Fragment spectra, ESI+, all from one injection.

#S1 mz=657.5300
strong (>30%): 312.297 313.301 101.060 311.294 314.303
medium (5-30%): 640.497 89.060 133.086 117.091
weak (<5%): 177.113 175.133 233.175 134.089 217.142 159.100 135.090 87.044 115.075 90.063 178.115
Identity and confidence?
Low-mass fragments fit 117.091 C6H13O2+, 101.060 C5H9O2+, 89.060 C4H9O2+. RT 8.8 min.

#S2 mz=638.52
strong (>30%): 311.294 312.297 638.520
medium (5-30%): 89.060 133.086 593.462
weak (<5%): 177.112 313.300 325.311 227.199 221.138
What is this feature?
Low-mass fragments fit 89.060 C4H9O2+. RT 8.8 min.

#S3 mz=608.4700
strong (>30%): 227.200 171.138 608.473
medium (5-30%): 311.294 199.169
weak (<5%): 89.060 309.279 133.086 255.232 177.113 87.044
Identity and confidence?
No confident match or formula. RT 8.8 min.

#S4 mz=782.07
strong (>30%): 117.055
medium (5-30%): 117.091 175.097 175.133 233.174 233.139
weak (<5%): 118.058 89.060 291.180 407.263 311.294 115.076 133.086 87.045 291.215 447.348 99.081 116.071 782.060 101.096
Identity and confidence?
Low-mass fragments fit 117.091 C6H13O2+, 117.055 C5H9O3+. RT 8.8 min.

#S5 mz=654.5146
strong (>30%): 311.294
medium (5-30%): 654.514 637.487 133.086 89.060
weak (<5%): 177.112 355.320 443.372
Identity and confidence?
Low-mass fragments fit 89.060 C4H9O2+. RT 8.8 min.

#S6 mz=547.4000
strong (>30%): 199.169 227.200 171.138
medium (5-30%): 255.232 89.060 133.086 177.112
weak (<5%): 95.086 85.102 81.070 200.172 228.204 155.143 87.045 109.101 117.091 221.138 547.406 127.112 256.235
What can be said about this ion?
Low-mass fragments fit 89.060 C4H9O2+. RT 8.8 min.

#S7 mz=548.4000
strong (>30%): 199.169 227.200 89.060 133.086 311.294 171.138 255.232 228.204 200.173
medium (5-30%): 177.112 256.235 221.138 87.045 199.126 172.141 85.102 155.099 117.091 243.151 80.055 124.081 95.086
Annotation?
Low-mass fragments fit 117.091 C6H13O2+, 95.086 C7H11+, 89.060 C4H9O2+, 87.045 C4H7O2+, 85.102 C6H13+. Often a marker: 89.060 (polyethylene glycol unit); isomers are possible. RT 8.8 min.

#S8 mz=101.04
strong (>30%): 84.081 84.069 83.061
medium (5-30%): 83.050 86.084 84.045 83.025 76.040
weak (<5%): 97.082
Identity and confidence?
No confident match or formula. RT 8.9 min.

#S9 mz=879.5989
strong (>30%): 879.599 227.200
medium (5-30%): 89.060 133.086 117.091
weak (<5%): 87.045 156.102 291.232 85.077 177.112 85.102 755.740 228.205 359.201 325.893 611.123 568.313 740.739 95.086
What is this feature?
Low-mass fragments fit 156.102 C8H14NO2+, 117.091 C6H13O2+, 89.060 C4H9O2+, 87.045 C4H7O2+, 85.077 C4H9N2+. Often a marker: 89.060 (polyethylene glycol unit); isomers are possible. RT 8.9 min.

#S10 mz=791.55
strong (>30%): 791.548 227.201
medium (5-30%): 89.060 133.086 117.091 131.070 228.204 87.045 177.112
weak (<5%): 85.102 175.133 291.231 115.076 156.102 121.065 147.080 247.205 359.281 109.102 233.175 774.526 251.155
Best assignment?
Low-mass fragments fit 131.070 C6H11O3+, 117.091 C6H13O2+, 89.060 C4H9O2+, 87.045 C4H7O2+, 85.102 C6H13+. Often a marker: 89.060 (polyethylene glycol unit); isomers are possible. RT 9.0 min.

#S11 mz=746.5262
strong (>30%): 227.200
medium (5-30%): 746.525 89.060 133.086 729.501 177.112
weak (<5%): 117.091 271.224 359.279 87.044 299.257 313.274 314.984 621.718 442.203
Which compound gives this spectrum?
Low-mass fragments fit 89.060 C4H9O2+. Often a marker: 89.060 (polyethylene glycol unit); isomers are possible. RT 9.2 min.

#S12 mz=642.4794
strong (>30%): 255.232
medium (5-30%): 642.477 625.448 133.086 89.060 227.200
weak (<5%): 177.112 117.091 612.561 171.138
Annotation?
Low-mass fragments fit 89.060 C4H9O2+. RT 9.2 min.

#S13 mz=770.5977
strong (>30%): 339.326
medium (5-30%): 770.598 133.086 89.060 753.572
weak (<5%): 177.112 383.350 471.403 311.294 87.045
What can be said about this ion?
Low-mass fragments fit 89.060 C4H9O2+. RT 9.2 min.

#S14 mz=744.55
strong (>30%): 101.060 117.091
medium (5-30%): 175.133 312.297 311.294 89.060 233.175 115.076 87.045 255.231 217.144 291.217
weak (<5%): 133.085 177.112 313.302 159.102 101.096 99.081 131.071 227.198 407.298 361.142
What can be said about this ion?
Low-mass fragments fit 117.091 C6H13O2+, 115.076 C6H11O2+, 101.060 C5H9O2+, 89.060 C4H9O2+, 87.045 C4H7O2+. RT 9.2 min.

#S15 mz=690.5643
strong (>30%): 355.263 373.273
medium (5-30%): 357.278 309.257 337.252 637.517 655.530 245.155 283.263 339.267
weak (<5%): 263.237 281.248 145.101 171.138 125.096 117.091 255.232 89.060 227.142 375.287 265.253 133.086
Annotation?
Unknown. RT 9.2 min.

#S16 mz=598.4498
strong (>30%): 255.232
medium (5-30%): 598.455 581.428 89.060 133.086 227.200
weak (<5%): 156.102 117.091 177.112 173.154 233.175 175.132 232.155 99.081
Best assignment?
Low-mass fragments fit 89.060 C4H9O2+. RT 9.3 min.

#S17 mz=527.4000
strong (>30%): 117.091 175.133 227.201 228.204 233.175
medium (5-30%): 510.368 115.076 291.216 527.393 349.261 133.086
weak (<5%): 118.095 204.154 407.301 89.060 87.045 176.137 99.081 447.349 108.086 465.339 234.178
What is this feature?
Low-mass fragments fit 117.091 C6H13O2+, 115.076 C6H11O2+. RT 9.3 min.

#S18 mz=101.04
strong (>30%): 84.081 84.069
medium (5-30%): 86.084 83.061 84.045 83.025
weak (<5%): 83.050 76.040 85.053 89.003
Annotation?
No annotation. RT 9.4 min.

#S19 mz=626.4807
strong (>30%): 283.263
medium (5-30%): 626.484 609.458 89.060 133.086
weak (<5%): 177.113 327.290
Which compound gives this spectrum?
Low-mass fragments fit 89.060 C4H9O2+. RT 9.5 min.

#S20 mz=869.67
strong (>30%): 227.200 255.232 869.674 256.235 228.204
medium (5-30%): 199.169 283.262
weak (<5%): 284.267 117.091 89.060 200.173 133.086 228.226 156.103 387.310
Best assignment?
Likely formula C46H90O13 ([M+NH4]+, ion C46H94NO13+). What was isolated is the M+1 isotope of that ion. RT 9.7 min.

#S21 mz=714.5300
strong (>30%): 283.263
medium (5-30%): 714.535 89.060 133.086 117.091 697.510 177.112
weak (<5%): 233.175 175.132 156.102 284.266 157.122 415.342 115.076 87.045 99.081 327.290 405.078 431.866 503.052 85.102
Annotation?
Low-mass fragments fit 117.091 C6H13O2+, 89.060 C4H9O2+. RT 9.8 min.

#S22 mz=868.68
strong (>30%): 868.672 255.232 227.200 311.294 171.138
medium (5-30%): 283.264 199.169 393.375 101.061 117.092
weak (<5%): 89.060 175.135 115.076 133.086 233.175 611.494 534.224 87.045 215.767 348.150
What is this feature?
Low-mass fragments fit 117.092 C6H13O2+, 101.061 C5H9O2+, 89.060 C4H9O2+. RT 9.8 min.

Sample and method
Source: Homo sapiens
Instrument: Q Exactive
Study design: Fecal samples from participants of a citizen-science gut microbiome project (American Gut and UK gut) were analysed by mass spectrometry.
Material: feces
Method: Q Exactive
Title: AMG SeedGrant
Keywords: fecal, American gut, uk gut
Repository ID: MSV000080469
